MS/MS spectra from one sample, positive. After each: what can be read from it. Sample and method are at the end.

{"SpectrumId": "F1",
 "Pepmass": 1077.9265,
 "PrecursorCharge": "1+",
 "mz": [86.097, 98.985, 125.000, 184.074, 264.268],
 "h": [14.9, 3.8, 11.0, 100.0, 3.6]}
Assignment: Ion formula probably C65H126N2O7P+. It comes off at 16.4 min.
Assigned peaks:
  86.097 C5H12N+

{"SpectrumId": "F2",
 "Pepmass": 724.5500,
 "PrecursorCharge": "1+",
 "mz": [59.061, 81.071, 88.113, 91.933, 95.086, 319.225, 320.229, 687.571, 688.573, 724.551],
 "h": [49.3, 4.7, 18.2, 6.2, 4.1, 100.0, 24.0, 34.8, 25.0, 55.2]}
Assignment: Precursor loses HCl to 688.573. By mass alone: 88.113 C5H14N+, 59.061 C2H7N2+. It comes off at 15.3 min.

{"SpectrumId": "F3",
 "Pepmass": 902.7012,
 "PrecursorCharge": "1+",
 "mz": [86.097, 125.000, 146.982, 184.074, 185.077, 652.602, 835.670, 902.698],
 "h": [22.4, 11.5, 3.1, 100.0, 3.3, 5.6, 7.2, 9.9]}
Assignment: Ion C54H97NO7P+, likely [M+H]+ of C54H96NO7P; structure open. It comes off at 14.3 min.
Assigned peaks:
  86.097 C5H12N+
  125.000 C2H6O4P+
  835.670 C50H92O7P+ loss of C4H5N
  902.698 C54H97NO7P+ precursor

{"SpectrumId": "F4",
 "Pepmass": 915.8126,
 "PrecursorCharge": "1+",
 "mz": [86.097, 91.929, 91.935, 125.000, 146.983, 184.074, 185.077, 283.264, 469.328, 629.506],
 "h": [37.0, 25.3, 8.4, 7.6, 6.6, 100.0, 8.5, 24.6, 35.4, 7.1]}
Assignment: By mass alone: 86.097 C5H12N+. It comes off at 11.8 min.

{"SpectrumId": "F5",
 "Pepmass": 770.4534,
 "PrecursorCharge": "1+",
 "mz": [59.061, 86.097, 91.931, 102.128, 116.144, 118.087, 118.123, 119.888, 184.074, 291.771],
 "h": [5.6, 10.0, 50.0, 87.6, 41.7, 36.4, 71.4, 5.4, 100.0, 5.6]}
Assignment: By mass alone: 118.123 C6H16NO+, 118.087 C5H12NO2+, 116.144 C7H18N+, 102.128 C6H16N+, 86.097 C5H12N+, 59.061 C2H7N2+. It comes off at 9.2 min.

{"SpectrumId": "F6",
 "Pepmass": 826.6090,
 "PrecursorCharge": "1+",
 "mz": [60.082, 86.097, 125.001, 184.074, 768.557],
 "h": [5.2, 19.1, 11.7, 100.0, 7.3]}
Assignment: By mass alone: 86.097 C5H12N+, 60.082 C3H10N+. It comes off at 11.6 min.

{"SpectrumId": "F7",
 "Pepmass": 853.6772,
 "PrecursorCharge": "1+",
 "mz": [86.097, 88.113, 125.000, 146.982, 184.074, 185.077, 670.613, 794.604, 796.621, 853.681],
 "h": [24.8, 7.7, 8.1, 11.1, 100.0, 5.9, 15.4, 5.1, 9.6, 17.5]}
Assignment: By mass alone: 88.113 C5H14N+, 86.097 C5H12N+. It comes off at 13.7 min.

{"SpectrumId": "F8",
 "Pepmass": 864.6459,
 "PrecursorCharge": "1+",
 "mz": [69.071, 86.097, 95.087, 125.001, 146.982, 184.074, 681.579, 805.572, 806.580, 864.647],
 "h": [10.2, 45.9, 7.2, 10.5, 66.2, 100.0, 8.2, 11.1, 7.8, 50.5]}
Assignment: Ion formula probably C48H92NNaO8P+. It comes off at 14.0 min.
Assigned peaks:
  69.071 C5H9+
  86.097 C5H12N+
  95.087 C7H11+
  146.982 C2H5NaO4P+
  805.572 C45H83NaO8P+ loss of C3H9N
  864.647 C48H92NNaO8P+ precursor

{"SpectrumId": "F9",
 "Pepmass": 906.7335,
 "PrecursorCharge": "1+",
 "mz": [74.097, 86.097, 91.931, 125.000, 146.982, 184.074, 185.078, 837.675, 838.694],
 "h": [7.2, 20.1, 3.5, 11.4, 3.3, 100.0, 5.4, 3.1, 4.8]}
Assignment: Ion C54H101NO7P+, likely [M+H]+ of C54H100NO7P; structure open. It comes off at 14.8 min.
Assigned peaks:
  74.097 C4H12N+
  86.097 C5H12N+
  125.000 C2H6O4P+

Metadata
Sample origin: Homo sapiens
Instrument: Q-Exactive
Preparation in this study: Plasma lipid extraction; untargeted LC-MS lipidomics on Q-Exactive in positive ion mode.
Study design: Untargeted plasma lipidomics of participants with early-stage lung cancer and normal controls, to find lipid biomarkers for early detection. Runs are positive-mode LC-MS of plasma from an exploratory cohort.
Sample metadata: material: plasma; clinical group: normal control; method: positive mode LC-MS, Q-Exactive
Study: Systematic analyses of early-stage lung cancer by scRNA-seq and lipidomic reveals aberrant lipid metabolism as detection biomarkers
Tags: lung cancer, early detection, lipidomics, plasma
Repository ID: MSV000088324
